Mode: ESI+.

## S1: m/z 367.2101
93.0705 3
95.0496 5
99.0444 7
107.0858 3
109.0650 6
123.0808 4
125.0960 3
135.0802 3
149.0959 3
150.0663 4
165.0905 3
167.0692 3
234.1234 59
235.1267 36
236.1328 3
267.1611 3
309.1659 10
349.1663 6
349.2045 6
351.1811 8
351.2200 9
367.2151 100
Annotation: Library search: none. No formula scored well. Small ions: 109.0650 C7H9O+, 107.0858 C8H11+, 99.0444 C5H7O2+, 95.0496 C6H7O+. It comes off at 2.3 min.

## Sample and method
Listed for the study as a whole: Homo sapiens, environmental samples
Instrument: Orbitrap (Q-Exactive)
Preparation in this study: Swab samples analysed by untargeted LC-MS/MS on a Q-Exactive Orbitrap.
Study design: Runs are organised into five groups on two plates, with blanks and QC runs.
Sample metadata: material: swab
Repository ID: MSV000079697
